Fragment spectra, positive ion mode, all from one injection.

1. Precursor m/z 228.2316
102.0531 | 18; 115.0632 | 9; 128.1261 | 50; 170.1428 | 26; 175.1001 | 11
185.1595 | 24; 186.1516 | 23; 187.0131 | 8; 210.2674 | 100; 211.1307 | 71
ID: Best ion formula, uncertain: C14H30NO+. A better scan would help confirm this. Elutes at 77.3 min.

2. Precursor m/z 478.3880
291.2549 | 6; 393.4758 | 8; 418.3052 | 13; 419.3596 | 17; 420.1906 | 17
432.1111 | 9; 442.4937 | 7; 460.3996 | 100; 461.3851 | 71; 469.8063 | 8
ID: Best ion formula, uncertain: C29H52NO4+. Elutes at 76.9 min.

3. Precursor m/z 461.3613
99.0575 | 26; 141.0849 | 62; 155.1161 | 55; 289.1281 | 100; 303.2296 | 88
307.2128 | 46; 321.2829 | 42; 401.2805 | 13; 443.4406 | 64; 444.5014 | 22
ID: Ion formula C29H49O4+; adduct and structure open. A better scan would help confirm this. Much of the strong signal is not assigned to this ion. Elutes at 77.3 min.

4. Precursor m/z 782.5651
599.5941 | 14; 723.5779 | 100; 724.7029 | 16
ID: Best ion formula, uncertain: C42H82NNaO8P+. Another ion of the same compound would help confirm this. Elutes at 78.4 min.

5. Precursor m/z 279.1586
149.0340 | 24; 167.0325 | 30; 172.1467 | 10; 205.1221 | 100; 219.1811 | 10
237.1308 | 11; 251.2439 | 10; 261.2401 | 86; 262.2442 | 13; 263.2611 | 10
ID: Best ion formula, uncertain: C16H23O4+. Elutes at 77.7 min.

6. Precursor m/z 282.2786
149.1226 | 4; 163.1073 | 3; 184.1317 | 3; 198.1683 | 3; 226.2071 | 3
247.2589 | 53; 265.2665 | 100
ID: Ion formula C18H36NO+; adduct and structure open. A better scan would help confirm this. Much of the strong signal is not assigned to this ion. Elutes at 77.4 min.

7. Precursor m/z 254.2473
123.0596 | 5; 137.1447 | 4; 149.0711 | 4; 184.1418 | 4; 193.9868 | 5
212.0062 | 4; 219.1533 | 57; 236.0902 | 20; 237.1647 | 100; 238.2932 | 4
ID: Best ion formula, uncertain: C16H32NO+. Much of the strong signal is not assigned to this ion. Elutes at 77.6 min.

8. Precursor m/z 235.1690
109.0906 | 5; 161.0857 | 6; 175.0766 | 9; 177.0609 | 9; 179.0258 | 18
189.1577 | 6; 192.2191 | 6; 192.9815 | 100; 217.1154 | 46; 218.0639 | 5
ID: Best ion formula, uncertain: C15H23O2+. A better scan would help confirm this. Much of the strong signal is not assigned to this ion. Elutes at 77.9 min.

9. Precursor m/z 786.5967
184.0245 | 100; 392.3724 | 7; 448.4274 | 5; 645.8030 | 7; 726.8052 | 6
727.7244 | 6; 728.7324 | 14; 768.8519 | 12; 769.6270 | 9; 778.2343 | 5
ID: Best ion formula, uncertain: C44H85NO8P+. A better scan would help confirm this. Estimated probability 0.76. Elutes at 77.8 min.
Peak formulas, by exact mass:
m/z 184.0245 C7H6NO5+

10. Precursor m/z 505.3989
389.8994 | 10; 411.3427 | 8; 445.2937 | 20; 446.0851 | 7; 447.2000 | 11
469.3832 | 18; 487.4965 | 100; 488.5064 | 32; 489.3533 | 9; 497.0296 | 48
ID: Best ion formula, uncertain: C30H53N2O4+. A better scan would help confirm this. Much of the strong signal is not assigned to this ion. Elutes at 77.2 min.

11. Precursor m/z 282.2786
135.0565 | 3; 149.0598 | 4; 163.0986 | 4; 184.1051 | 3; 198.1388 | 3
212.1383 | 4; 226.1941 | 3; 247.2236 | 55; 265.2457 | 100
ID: Best ion formula, uncertain: C18H36NO+. Much of the strong signal is not assigned to this ion. Elutes at 78.4 min.

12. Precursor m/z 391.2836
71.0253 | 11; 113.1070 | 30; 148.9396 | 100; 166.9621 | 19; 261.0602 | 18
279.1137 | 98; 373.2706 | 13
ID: Best ion formula, uncertain: C24H39O4+. A better scan would help confirm this. Much of the strong signal is not assigned to this ion. Elutes at 78.4 min.

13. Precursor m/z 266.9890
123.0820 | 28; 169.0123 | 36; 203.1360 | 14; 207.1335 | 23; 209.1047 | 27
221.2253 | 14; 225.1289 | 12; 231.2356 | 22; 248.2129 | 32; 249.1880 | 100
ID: Likely inorganic or metal-containing ion. A better scan would help confirm this. Estimated probability 0.78. Elutes at 77.5 min.

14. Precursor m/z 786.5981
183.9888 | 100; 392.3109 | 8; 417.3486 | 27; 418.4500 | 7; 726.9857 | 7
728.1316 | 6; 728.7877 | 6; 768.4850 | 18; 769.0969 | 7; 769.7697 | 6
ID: Best ion formula, uncertain: C44H85NO8P+. Elutes at 76.7 min.

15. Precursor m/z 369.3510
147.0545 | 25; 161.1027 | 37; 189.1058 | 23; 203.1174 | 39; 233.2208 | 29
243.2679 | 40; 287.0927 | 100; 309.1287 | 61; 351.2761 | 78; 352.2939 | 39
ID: Ion formula C27H45+; adduct and structure open. A better scan would help confirm this. Much of the strong signal is not assigned to this ion. Elutes at 78.1 min.

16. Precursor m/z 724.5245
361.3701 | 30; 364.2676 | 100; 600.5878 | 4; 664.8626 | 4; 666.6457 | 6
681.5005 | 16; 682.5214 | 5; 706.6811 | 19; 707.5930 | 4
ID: Best ion formula, uncertain: C41H75NO7P+. Elutes at 77.2 min.

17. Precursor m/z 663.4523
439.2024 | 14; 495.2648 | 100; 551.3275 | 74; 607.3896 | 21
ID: [M+H]+ of C42H63O4P; best candidate, uncertain: Tris(2,4-di-tert-butylphenyl)phosphate, CC(C)(C)c1ccc(OP(=O)(Oc2ccc(C(C)(C)C)cc2C(C)(C)C)Oc2ccc(C(C)(C)C)cc2C(C)(C)C)c(C(C)(C)C)c1. Estimated probability 0.54. Elutes at 77.6 min.
Peak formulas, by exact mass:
m/z 439.2024 C26H32O4P+
m/z 495.2648 C30H40O4P+
m/z 551.3275 C34H48O4P+
m/z 607.3896 C38H56O4P+
Candidates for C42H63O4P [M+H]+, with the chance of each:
Tris(2,4-di-tert-butylphenyl)phosphate, CC(C)(C)c1ccc(OP(=O)(Oc2ccc(C(C)(C)C)cc2C(C)(C)C)Oc2ccc(C(C)(C)C)cc2C(C)(C)C)c(C(C)(C)C)c1 0.54
tris(3,5-ditert-butylphenyl) phosphate, CC(C)(C)c1cc(OP(=O)(Oc2cc(C(C)(C)C)cc(C(C)(C)C)c2)Oc2cc(C(C)(C)C)cc(C(C)(C)C)c2)cc(C(C)(C)C)c1 0.04
not listed 0.42

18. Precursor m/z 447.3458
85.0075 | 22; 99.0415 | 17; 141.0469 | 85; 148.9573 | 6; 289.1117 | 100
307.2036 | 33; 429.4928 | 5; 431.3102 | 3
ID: Best ion formula, uncertain: C28H47O4+. A better scan would help confirm this. Much of the strong signal is not assigned to this ion. Elutes at 78.4 min.

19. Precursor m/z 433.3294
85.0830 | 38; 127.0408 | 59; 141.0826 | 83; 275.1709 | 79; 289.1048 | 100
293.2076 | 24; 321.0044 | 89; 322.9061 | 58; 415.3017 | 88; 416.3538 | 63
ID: Best ion formula, uncertain: C27H45O4+. A better scan would help confirm this. Much of the strong signal is not assigned to this ion. Elutes at 76.8 min.

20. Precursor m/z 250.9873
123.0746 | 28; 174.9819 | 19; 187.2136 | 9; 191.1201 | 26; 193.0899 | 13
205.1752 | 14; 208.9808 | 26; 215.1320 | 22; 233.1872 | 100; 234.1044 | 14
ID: Likely inorganic or metal-containing ion. A better scan would help confirm this. Estimated probability 0.78. Elutes at 77.6 min.

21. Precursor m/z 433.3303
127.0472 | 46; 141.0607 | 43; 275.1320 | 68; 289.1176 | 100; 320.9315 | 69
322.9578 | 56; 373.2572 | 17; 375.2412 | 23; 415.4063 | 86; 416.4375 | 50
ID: Best ion formula, uncertain: C27H45O4+. A better scan would help confirm this. Much of the strong signal is not assigned to this ion. Elutes at 77.8 min.

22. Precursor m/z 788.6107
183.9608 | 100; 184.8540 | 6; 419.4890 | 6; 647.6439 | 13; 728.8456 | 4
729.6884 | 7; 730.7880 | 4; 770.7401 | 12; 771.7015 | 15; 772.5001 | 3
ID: Best ion formula, uncertain: C44H87NO8P+. A better scan would help confirm this. Much of the strong signal is not assigned to this ion. Elutes at 77.9 min.

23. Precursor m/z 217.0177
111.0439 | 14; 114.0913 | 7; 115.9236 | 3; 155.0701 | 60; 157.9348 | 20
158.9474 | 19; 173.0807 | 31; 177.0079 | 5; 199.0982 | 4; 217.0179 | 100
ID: Small ions: 111.0439 C6H7O2+. Elutes at 78.2 min.

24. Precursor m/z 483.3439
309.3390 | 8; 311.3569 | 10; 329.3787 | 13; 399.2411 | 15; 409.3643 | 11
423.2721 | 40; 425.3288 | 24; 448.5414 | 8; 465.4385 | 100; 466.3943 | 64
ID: Best ion formula, uncertain: C29H48NaO4+. Another ion of the same compound would help confirm this. Elutes at 78.5 min.

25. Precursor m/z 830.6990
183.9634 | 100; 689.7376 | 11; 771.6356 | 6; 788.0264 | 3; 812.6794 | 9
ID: A weak lead: PC O-40:1, C48H96NO7P, [M+H]+. A better scan would help confirm this. Estimated probability 0.65. Elutes at 78.2 min.
Peak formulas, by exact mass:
m/z 183.9634 C2H3NO7P+

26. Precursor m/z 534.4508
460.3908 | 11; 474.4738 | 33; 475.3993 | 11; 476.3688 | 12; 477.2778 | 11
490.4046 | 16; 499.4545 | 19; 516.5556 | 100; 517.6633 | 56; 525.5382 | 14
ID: Best ion formula, uncertain: C33H60NO4+. Elutes at 77.5 min.

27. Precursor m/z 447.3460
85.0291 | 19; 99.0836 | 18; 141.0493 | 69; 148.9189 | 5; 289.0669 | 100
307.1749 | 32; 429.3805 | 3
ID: Best ion formula, uncertain: C28H47O4+. A better scan would help confirm this. Much of the strong signal is not assigned to this ion. Elutes at 77.4 min.

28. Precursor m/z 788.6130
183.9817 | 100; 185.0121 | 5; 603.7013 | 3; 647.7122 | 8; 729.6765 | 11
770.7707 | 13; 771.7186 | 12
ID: Best ion formula, uncertain: C44H87NO8P+. A better scan would help confirm this. Much of the strong signal is not assigned to this ion. Elutes at 76.9 min.

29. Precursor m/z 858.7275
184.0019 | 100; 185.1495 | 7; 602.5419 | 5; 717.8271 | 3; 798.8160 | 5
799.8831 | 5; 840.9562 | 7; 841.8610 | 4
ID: Best ion formula, uncertain: C50H101NO7P+. Another ion of the same compound would help confirm this. Elutes at 78.0 min.

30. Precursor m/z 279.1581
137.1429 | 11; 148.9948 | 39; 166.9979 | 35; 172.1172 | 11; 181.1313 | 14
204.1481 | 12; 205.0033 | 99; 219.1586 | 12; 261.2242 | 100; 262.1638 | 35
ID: Ion formula C16H23O4+; adduct and structure open. A better scan would help confirm this. Much of the strong signal is not assigned to this ion. Elutes at 76.7 min.

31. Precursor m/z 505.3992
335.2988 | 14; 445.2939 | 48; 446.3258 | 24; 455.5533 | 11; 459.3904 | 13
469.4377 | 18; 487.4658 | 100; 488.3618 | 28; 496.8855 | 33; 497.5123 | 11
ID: Best ion formula, uncertain: C30H53N2O4+. A better scan would help confirm this. Elutes at 78.3 min.

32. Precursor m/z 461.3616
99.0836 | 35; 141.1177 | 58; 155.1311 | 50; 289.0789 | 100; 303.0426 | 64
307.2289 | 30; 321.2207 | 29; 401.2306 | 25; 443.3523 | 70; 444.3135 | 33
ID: Best ion formula, uncertain: C29H49O4+. Much of the strong signal is not assigned to this ion. Elutes at 78.3 min.

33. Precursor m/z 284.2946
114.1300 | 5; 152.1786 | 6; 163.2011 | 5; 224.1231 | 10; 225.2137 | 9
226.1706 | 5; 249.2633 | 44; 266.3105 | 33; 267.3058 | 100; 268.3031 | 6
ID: Best ion formula, uncertain: C18H38NO+. Elutes at 77.1 min.

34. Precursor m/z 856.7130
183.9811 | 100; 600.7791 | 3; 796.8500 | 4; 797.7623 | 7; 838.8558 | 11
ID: Best ion formula, uncertain: C50H99NO7P+. A better scan would help confirm this. Elutes at 77.0 min.

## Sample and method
Source: Homo sapiens
Instrument: LTQ Orbitrap Velos
Treatment: MERS-CoV delta4b mutant infection
Method: lipidomics, positive mode
Time: 3 hours
Material: Calu-3 2B4 cells
Title: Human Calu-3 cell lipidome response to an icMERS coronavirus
